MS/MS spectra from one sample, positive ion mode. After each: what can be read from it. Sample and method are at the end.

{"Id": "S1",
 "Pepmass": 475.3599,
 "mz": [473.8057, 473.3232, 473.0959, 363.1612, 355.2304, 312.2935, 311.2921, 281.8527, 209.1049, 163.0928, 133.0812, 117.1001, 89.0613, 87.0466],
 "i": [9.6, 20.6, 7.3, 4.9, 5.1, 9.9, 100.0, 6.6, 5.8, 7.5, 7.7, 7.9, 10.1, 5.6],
 "ion": ["", "", "", "", "", "", "C20H39O2+", "", "", "", "", "", "", ""]}
Interpretation: Tentative composition C26H51O7+. A better scan would help confirm this. RT 480 s.

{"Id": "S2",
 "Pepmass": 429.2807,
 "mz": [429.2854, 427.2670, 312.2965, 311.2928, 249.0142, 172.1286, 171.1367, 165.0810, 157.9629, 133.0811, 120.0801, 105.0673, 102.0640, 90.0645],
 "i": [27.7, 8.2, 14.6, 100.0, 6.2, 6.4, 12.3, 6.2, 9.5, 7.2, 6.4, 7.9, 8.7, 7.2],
 "ion": ["precursor", "", "", "C20H39O2+", "", "", "C10H19O2+", "", "", "", "", "", "", ""]}
Interpretation: Tentative composition C21H42NaO7+. This ion alone may not settle the call. RT 480 s.

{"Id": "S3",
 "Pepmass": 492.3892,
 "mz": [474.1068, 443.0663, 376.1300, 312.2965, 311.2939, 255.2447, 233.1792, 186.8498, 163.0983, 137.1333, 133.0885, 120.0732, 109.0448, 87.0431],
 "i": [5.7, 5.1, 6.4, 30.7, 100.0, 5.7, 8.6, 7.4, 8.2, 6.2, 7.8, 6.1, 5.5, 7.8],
 "ion": ["", "", "", "", "C20H39O2+", "", "", "", "", "", "", "", "", "C4H7O2+"]}
Interpretation: Tentative composition C26H54NO7+. This ion alone may not settle the call. RT 482 s.

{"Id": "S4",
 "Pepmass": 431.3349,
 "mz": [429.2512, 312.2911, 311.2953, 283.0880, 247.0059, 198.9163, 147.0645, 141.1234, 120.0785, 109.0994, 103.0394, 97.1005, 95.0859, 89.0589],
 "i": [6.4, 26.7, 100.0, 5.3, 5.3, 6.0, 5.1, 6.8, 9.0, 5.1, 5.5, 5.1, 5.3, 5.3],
 "ion": ["", "", "C20H39O2+", "", "", "", "C6H11O4+", "", "", "", "C4H7O3+", "C7H13+", "C7H11+", ""]}
Interpretation: Tentative composition C24H47O6+. A better scan would help confirm this. RT 482 s.

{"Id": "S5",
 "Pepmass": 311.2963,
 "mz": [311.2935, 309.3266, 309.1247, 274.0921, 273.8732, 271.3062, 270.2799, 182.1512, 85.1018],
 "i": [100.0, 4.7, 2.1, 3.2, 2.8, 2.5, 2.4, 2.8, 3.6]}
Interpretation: Tentative composition C20H39O2+. A better scan would help confirm this. RT 484 s.

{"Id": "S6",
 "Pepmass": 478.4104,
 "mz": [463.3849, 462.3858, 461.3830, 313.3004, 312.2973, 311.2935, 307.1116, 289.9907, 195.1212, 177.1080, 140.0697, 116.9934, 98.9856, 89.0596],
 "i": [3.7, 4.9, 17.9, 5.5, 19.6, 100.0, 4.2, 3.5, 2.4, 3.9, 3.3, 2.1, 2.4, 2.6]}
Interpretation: Ion formula C26H56NO6+; adduct and structure open. Some main peaks are unassigned, so the spectrum may be mixed. RT 490 s.

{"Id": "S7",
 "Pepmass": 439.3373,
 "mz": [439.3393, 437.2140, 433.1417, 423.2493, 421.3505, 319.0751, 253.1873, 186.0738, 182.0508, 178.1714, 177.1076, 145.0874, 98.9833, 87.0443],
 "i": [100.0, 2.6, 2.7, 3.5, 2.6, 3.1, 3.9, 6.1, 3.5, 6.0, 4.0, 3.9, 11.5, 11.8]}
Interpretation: Tentative composition C24H48NaO5+. This ion alone may not settle the call. RT 493 s.

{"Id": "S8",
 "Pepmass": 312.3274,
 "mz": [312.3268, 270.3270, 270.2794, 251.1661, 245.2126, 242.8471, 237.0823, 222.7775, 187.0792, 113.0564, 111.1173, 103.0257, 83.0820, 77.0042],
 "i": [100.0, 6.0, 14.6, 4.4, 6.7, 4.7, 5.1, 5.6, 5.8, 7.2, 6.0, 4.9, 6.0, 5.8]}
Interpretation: Tentative composition C20H42NO+. A better scan would help confirm this. RT 494 s.

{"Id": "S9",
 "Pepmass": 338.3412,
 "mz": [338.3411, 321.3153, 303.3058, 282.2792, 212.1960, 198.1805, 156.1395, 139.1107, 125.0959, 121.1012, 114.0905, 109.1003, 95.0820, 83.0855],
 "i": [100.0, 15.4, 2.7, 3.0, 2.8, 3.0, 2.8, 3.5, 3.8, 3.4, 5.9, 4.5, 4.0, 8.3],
 "ion": ["precursor", "C22H41O+ loss of NH3", "C22H39+ loss of H2O + NH3", "C18H36NO+ loss of C4H8", "", "", "", "C9H15O+", "C8H13O+", "C9H13+", "C6H12NO+", "C8H13+", "", "C6H11+"]}
Interpretation: Probably FA 22:1 amide, C22H43NO, as [M+H]+. RT 501 s.

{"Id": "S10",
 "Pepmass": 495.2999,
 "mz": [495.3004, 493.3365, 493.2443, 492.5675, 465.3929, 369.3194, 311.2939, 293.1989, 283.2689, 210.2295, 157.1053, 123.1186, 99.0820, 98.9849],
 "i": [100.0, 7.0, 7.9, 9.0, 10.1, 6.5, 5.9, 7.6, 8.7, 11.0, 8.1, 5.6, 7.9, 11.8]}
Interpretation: Ion formula C29H45NaO3P+; adduct and structure open. This ion alone may not settle the call. RT 503 s.

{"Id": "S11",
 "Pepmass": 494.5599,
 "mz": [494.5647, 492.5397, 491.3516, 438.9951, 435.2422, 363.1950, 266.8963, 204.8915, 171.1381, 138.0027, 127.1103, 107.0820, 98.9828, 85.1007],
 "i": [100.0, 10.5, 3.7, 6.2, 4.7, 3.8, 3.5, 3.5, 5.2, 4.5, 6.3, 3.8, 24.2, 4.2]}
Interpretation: Small ions: 171.1381 C10H19O2+, 85.1007 C6H13+. RT 504 s.

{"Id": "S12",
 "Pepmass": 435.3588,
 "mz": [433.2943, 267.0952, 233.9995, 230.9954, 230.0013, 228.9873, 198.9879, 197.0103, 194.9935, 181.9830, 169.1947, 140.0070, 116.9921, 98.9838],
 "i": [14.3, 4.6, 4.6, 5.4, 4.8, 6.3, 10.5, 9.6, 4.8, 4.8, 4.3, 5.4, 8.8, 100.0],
 "ion": ["", "", "", "", "", "", "", "", "", "", "C12H25+", "", "", "H4O4P+"]}
Interpretation: Tentatively Tris(2-ethylhexyl)phosphate, CCCCC(CC)COP(=O)(OCC(CC)CCCC)OCC(CC)CCCC (C24H51O4P, [M+H]+). Likely class: Organic phosphoric acids and derivatives. RT 512 s.
Candidates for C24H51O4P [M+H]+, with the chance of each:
- Tris(2-ethylhexyl)phosphate, CCCCC(CC)COP(=O)(OCC(CC)CCCC)OCC(CC)CCCC: 0.63
- dodecyl dihexyl phosphate, CCCCCCCCCCCCOP(=O)(OCCCCCC)OCCCCCC: 0.08
- trioctyl phosphate, CCCCCCCCOP(=O)(OCCCCCCCC)OCCCCCCCC: 0.06
- didodecyl hydrogen phosphate, CCCCCCCCCCCCOP(=O)(O)OCCCCCCCCCCCC: 0.03
- not listed: 0.20

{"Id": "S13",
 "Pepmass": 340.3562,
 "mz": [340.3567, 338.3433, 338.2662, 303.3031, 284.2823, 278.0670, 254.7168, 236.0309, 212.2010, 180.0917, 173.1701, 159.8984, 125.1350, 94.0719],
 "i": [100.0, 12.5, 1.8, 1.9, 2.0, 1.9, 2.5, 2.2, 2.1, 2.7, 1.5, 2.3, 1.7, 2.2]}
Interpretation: Ion formula C22H46NO+; adduct and structure open. A better scan would help confirm this. RT 515 s.

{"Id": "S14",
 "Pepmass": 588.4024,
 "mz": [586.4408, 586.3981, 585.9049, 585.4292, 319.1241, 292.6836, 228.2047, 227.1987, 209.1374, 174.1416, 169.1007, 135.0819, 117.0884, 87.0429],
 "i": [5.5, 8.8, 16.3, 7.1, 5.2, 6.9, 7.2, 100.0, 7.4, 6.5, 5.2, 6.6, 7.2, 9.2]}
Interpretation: Small ions: 169.1007 C13H13+, 87.0429 C4H7O2+. RT 516 s.

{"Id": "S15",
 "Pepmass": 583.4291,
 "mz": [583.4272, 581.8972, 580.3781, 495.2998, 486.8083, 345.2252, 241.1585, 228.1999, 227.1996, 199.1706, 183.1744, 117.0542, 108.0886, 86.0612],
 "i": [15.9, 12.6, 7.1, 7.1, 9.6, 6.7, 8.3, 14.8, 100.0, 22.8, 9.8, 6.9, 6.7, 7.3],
 "ion": ["precursor", "", "", "", "", "", "", "", "C14H27O2+", "", "C12H23O+", "C5H9O3+", "", ""]}
Interpretation: [M+K]+ of C32H64O6; a weak lead is 2-[2-[2-(2-dodecoxyethoxy)ethoxy]ethoxy]ethyl dodecanoate, CCCCCCCCCCCCOCCOCCOCCOCCOC(=O)CCCCCCCCCCC or something close to it. A better scan would help confirm this. RT 518 s.
Candidates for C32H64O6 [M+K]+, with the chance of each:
- 2-[2-[2-(2-dodecoxyethoxy)ethoxy]ethoxy]ethyl dodecanoate, CCCCCCCCCCCCOCCOCCOCCOCCOC(=O)CCCCCCCCCCC: 0.63
- not listed: 0.37

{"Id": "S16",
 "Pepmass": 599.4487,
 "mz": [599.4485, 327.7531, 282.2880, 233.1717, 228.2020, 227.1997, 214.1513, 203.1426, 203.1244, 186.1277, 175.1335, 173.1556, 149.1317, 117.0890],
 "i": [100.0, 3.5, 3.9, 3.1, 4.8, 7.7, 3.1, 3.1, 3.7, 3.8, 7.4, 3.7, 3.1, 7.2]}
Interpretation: Tentative composition C32H64NaO8+. This ion alone may not settle the call. RT 520 s.

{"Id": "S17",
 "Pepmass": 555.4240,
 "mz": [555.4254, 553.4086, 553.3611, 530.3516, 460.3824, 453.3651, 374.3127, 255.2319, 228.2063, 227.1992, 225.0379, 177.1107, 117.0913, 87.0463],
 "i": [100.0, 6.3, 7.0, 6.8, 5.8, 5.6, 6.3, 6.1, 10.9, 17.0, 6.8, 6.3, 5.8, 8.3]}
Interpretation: Tentative composition C30H60NaO7+. A better scan would help confirm this. RT 520 s.

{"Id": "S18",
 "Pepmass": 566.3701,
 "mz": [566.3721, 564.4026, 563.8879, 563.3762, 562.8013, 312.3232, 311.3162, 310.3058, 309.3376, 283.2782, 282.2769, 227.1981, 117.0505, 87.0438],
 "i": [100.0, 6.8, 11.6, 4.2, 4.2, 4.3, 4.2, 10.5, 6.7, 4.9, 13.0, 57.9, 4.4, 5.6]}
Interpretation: Small ions: 87.0438 C4H7O2+. RT 521 s.

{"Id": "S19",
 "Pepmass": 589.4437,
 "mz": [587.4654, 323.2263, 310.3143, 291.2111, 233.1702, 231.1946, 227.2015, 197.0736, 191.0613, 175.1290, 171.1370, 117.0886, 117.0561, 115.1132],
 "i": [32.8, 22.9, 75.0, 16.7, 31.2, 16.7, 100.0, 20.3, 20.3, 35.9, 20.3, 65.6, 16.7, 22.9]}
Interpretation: Tentative composition C36H61O6+. A better scan would help confirm this. RT 521 s.

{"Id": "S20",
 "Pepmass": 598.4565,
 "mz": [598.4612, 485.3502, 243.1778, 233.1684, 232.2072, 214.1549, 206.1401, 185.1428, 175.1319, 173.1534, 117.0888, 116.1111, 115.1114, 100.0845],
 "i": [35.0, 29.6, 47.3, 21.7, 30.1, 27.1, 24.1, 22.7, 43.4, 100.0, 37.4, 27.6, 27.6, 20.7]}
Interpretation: Tentative composition C30H64NO10+. A better scan would help confirm this. RT 522 s.

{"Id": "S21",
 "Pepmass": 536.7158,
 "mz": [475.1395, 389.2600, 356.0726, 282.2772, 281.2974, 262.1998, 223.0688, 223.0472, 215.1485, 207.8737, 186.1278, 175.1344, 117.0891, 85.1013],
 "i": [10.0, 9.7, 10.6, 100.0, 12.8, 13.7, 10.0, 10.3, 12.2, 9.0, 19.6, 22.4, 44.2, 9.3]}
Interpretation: Small ions: 85.1013 C6H13+. RT 526 s.

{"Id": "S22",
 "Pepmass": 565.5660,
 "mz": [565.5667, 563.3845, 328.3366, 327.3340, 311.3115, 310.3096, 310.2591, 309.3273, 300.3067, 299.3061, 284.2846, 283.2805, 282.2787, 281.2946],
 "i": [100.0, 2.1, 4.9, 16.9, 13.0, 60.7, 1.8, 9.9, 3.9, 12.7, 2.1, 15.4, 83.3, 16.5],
 "ion": ["precursor", "", "", "", "", "C20H40NO+", "", "C20H41N2+", "", "C18H39N2O+", "", "", "C18H36NO+", "C18H37N2+"]}
Interpretation: Likely N-[2-(hexadecanoylamino)ethyl]octadecanamide, CCCCCCCCCCCCCCCCCC(=O)NCCNC(=O)CCCCCCCCCCCCCCC or a close isomer (C36H72N2O2, [M+H]+). RT 533 s.
Candidates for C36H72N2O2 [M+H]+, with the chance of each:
- N-[2-(hexadecanoylamino)ethyl]octadecanamide, CCCCCCCCCCCCCCCCCC(=O)NCCNC(=O)CCCCCCCCCCCCCCC: 0.73
- not listed: 0.27

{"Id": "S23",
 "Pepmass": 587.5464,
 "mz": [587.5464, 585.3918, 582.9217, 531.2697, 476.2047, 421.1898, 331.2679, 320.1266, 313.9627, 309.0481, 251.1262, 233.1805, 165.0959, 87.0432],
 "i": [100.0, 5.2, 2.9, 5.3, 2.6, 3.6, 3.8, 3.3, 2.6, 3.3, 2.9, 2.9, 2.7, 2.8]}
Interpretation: Tentative composition C36H72N2NaO2+. This ion alone may not settle the call. RT 539 s.

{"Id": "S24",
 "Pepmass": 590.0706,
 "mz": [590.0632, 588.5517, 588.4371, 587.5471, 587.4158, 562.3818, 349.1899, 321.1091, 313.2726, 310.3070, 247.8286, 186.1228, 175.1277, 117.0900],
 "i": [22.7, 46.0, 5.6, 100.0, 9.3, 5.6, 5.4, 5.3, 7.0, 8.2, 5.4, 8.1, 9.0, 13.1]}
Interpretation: Reads as inorganic or metal-containing ion. RT 548 s.

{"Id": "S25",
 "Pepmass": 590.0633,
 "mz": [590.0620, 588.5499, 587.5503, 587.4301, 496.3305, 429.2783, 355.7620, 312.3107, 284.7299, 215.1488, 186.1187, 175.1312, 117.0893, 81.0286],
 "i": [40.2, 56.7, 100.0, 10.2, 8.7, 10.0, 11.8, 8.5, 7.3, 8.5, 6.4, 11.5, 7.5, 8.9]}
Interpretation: Reads as inorganic or metal-containing ion. A better scan would help confirm this. RT 549 s.

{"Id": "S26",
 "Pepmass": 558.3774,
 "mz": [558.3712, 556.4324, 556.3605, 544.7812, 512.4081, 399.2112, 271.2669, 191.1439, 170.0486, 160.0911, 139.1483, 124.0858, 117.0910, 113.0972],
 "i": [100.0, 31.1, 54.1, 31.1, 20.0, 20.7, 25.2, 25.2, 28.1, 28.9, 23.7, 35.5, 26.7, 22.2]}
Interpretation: Small ions: 139.1483 C10H19+, 117.0910 C6H13O2+. RT 550 s.

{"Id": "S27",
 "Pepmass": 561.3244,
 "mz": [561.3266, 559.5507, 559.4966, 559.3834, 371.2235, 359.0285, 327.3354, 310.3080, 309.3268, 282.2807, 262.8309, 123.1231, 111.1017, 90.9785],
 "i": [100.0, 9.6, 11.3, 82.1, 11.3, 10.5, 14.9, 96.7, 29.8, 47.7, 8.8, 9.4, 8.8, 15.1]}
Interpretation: No confident match or formula. RT 555 s.

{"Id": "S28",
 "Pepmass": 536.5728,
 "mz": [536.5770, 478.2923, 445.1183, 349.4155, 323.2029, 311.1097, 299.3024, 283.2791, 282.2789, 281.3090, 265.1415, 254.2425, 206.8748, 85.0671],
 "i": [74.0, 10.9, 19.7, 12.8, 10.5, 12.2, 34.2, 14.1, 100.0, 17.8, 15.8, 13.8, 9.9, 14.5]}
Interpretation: Tentative composition C36H74NO+. A better scan would help confirm this. RT 564 s.

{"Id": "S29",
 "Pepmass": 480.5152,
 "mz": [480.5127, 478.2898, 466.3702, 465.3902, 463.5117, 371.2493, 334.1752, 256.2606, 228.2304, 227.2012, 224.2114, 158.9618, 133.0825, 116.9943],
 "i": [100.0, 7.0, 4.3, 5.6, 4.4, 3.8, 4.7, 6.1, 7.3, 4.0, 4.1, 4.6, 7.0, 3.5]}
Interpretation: Tentative composition C32H66NO+. A better scan would help confirm this. RT 566 s.

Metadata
Source: Homo sapiens
Mass spectrometer: maXis impact HD
Method: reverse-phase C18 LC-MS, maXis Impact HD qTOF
Extract: 90% ethanol-water
Material: stool (fecal swab)
Data set: American Gut Phase 1 - Metabolomics
Keywords: human, stool, fecal, metabolome
Accession: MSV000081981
